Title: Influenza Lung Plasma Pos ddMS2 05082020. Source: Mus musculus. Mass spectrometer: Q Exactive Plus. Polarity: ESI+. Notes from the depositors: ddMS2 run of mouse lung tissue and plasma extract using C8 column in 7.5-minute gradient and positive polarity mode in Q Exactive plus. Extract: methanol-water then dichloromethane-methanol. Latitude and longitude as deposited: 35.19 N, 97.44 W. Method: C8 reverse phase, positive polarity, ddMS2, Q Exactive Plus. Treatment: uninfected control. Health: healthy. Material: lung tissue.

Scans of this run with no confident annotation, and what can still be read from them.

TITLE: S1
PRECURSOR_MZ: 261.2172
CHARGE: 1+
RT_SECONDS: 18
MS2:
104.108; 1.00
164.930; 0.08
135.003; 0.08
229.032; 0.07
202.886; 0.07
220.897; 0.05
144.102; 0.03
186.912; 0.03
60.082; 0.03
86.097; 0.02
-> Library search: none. Formula candidates: C13H29N2O3+ (score 0.30, explains 42%). Small ions: 104.108 C5H14NO+. Commonly read as 104.108 (choline), though other structures fit.

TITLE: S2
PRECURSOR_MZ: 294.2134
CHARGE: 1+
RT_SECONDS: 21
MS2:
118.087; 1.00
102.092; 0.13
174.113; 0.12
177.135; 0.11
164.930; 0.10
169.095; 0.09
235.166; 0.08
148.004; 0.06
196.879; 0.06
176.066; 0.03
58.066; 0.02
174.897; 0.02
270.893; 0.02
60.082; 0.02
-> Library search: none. No formula scored well.

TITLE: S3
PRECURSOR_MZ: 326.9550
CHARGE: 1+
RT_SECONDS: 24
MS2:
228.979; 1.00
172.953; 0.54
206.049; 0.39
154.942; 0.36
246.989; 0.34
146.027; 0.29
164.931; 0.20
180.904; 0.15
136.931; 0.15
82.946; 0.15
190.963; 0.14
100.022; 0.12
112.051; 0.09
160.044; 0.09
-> Reads as inorganic or metal-containing ion. Confidence 0.65.

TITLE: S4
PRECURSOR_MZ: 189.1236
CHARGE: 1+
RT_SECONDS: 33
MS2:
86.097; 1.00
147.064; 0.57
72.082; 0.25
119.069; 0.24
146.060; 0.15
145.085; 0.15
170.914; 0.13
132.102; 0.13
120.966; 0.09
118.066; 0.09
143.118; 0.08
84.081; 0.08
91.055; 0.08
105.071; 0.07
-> Tentatively Gly-Ile, CCC(C)C(NC(=O)CN)C(=O)O or a related isomer (C8H16N2O3, [M+H]+). Class: Carboxylic acids and derivatives. Confidence 0.55.
Candidates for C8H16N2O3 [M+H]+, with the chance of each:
  Gly-Leu, CC(C)CC(NC(=O)CN)C(=O)O 0.30
  Gly-Ile, CCC(C)C(NC(=O)CN)C(=O)O 0.11
  none of these 0.59
Peak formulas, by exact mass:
  m/z 72.082 C4H10N+ (C4H7NO3 lost)
  m/z 84.081 C5H10N+ (C3H7NO3 lost)
  m/z 86.097 C5H12N+ (C3H5NO3 lost)
  m/z 91.055 C7H7+ (CH10N2O3 lost)
  m/z 118.066 C8H8N+ (H9NO3 lost)
  m/z 132.102 C6H14NO2+ (C2H3NO lost)
  m/z 143.118 C7H15N2O+ (CH2O2 lost)

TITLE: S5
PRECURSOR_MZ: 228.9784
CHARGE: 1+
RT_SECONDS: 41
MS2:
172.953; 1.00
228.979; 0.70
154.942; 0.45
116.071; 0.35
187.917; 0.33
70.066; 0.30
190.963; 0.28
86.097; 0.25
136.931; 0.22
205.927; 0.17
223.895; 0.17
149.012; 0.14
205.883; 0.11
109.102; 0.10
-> Reads as inorganic or metal-containing ion. Confidence 0.80.

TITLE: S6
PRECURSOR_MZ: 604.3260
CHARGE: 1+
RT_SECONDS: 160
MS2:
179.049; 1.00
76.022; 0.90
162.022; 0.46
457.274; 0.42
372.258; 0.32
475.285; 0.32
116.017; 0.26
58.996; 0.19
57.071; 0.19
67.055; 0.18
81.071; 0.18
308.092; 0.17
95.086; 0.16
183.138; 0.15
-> Ion C28H50N3O9S+, likely [M+H]+ of C28H49N3O9S; structure open. Class: Carboxylic acids and derivatives. Confidence 0.80.
Peak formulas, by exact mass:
  m/z 57.071 C4H9+
  m/z 58.996 C2H3S+
  m/z 67.055 C5H7+
  m/z 76.022 C2H6NS+
  m/z 81.071 C6H9+
  m/z 95.086 C7H11+
  m/z 116.017 C4H6NOS+
  m/z 162.022 C5H8NO3S+
  m/z 179.049 C5H11N2O3S+
  m/z 183.138 C11H19O2+
  m/z 308.092 C10H18N3O6S+
  m/z 372.258 C20H38NO3S+
  m/z 475.285 C23H43N2O6S+ (C5H7NO3 lost)

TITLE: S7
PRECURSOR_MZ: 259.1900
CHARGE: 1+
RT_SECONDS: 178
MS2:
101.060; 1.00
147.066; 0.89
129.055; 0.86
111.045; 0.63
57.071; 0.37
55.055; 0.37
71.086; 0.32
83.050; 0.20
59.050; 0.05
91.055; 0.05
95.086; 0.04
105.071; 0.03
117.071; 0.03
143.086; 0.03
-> Likely Mono(2-ethylhexyl) adipate, CCCCC(CC)COC(=O)CCCCC(=O)O or a close isomer (C14H26O4, [M+H]+). Class: Fatty Acyls. Confidence 0.83.
Candidates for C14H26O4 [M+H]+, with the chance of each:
  Mono(2-ethylhexyl) adipate, CCCCC(CC)COC(=O)CCCCC(=O)O 0.40
  Diisobutyl adipate, CC(C)COC(=O)CCCCC(=O)OCC(C)C 0.04
  none of these 0.56
Peak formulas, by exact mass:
  m/z 55.055 C4H7+
  m/z 57.071 C4H9+
  m/z 59.050 C3H7O+
  m/z 71.086 C5H11+ (C9H16O4 lost)
  m/z 83.050 C5H7O+ (C9H20O3 lost)
  m/z 91.055 C7H7+ (C7H20O4 lost)
  m/z 95.086 C7H11+ (C7H16O4 lost)
  m/z 101.060 C5H9O2+ (C9H18O2 lost)
  m/z 111.045 C6H7O2+ (C8H20O2 lost)
  m/z 129.055 C6H9O3+ (C8H18O lost)
  m/z 147.066 C6H11O4+ (C8H16 lost)

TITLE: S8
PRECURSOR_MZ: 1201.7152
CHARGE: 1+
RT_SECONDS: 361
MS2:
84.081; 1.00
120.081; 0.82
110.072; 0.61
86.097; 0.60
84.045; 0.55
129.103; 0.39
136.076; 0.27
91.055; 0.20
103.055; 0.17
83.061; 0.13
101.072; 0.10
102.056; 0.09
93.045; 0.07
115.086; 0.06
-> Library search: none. No formula scored well. Small ions: 120.081 C8H10N+, 110.072 C5H8N3+, 103.055 C8H7+, 102.056 C4H8NO2+, 101.072 C4H9N2O+, 93.045 C5H5N2+, 91.055 C7H7+, 86.097 C5H12N+, 84.081 C5H10N+, 84.045 C4H6NO+, 83.061 C4H7N2+. Commonly read as 120.081 (phenylalanine immonium), 110.072 (histidine immonium), 91.055 (benzyl or tropylium), though other structures fit.
